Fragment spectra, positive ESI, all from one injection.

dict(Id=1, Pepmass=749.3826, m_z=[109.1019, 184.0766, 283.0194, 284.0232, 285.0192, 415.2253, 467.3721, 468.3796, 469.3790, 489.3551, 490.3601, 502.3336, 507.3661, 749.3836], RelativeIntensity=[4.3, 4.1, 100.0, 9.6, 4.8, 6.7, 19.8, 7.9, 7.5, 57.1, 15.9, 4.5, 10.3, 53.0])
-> A weak lead: PI 25:1;O, C34H63O14P, [M+Na]+. RT = 7.7 min

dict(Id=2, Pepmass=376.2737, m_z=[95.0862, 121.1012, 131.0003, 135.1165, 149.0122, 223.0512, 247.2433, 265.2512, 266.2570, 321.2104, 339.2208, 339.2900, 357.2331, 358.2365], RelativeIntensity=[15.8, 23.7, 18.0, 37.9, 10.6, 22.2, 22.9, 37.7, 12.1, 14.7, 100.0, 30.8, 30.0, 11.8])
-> Fragments with one fitting formula: 135.1165 C10H15+, 121.1012 C9H13+, 95.0862 C7H11+. RT = 8.6 min

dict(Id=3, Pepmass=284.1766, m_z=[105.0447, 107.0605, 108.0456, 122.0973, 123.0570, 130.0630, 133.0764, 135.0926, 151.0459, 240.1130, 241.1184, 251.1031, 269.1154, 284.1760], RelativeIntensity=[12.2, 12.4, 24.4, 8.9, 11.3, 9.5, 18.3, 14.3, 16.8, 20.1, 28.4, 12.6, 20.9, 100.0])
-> Fragments with one fitting formula: 135.0926 C8H11N2+, 133.0764 C8H9N2+, 107.0605 C6H7N2+, 105.0447 C6H5N2+. RT = 3.8 min

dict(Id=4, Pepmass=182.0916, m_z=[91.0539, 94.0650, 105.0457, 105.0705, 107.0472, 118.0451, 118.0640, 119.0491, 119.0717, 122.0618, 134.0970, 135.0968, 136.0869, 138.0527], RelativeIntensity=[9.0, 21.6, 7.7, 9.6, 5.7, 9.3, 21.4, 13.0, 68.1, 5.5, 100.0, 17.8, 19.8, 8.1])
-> Neutral losses: CH2O2 to 136.0869. Fragments with one fitting formula: 136.0869 C7H10N3+, 94.0650 C6H8N+. RT = 0.5 min

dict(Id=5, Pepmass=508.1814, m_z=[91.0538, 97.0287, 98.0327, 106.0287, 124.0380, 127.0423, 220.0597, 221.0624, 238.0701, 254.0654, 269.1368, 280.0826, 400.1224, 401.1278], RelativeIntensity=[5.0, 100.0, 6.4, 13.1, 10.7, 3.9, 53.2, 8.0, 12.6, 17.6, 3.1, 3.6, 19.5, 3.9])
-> Fragments with one fitting formula: 97.0287 C5H5O2+, 91.0538 C7H7+. RT = 4.0 min

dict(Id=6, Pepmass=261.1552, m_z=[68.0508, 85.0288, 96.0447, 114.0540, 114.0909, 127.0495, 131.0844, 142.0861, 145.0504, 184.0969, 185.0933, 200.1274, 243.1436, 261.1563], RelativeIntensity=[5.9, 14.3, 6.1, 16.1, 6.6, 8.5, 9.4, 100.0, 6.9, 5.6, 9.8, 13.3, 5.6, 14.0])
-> Candidate ion formulas, none certain: C10H21N4O4+ (55% of fragment height). Fragments with one fitting formula: 96.0447 C5H6NO+. RT = 0.5 min

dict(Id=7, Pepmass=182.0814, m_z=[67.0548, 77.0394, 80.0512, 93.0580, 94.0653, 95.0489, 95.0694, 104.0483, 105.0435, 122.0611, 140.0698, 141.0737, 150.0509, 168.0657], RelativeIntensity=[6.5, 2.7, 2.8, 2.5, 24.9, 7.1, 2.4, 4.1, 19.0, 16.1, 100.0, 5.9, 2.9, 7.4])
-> Composition C9H12NO3+; not identified further. This ion alone may not settle the call. RT = 2.9 min

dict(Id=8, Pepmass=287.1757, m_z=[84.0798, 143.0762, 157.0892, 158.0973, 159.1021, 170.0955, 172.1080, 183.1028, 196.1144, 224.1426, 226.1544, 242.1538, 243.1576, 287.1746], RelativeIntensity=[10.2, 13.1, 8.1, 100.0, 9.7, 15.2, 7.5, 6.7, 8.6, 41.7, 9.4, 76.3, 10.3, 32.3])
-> Likely formula C17H22N2O2 ([M+H]+, ion C17H23N2O2+). This scan alone may not settle the call. RT = 4.7 min

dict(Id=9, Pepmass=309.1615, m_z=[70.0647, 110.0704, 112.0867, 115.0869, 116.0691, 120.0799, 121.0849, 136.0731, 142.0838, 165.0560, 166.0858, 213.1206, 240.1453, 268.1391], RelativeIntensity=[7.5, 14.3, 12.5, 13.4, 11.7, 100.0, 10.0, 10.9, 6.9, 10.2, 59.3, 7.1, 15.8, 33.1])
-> Fragments with one fitting formula: 70.0647 C4H8N+. RT = 0.5 min

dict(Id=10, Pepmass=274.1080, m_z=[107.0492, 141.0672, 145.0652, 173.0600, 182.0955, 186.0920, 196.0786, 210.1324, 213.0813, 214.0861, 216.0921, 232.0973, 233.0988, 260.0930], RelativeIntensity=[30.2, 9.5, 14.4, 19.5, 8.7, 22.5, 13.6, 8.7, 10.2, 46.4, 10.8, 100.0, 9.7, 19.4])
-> Fragment formulas: 260.0930 C14H14NO4+, 232.0973 C13H14NO3+, 214.0861 C13H12NO2+, 186.0920 C12H12NO+, 173.0600 C11H9O2+, 107.0492 C7H7O+. Tentative composition C15H16NO4+. RT = 4.5 min

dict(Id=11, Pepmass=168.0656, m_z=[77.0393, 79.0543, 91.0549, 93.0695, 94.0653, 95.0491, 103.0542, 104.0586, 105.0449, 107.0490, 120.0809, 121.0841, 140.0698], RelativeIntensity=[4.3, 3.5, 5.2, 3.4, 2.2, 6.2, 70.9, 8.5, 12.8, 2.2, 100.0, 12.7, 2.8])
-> Tentative composition C8H10NO3+. May be an in-source fragment. RT = 0.5 min

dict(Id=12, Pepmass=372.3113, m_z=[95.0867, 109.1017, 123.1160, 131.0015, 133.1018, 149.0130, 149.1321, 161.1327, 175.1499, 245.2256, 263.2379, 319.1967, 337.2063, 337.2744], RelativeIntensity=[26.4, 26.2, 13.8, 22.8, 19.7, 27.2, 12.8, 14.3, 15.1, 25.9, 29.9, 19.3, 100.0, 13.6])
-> Neutral losses: H2O + NH3 to 337.2744. Fragments with one fitting formula: 161.1327 C12H17+, 133.1018 C10H13+, 109.1017 C8H13+. RT = 8.2 min

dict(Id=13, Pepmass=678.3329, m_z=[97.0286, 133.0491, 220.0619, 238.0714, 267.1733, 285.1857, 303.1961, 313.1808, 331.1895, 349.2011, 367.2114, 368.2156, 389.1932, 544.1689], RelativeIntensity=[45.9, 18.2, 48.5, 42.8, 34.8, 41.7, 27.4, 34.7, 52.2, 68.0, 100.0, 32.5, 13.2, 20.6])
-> Peaks explained: 367.2114 C20H31O6+, 349.2011 C20H29O5+. Tentative composition C31H52NO15+. RT = 3.9 min

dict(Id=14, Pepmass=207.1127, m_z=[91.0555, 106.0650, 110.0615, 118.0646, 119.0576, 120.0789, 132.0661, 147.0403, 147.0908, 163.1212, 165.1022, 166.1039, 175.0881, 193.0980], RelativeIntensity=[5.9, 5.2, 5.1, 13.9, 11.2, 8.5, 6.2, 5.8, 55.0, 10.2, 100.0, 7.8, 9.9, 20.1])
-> Neutral losses: C2H2O to 165.1022, C2H4O2 to 147.0908. Fragments with one fitting formula: 106.0650 C7H8N+. RT = 3.9 min

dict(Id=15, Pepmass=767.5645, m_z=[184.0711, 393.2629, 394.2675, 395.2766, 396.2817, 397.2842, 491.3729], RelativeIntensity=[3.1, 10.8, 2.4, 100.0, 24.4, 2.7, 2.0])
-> Tentative composition C42H80NaO10+. RT = 7.5 min

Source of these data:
Source given for the study: food metagenome
Instrument: maXis
Extract: ethanol
Method: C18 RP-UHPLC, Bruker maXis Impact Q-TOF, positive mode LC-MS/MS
Material: food and beverage
Study: Global Foodomics dataset 3500
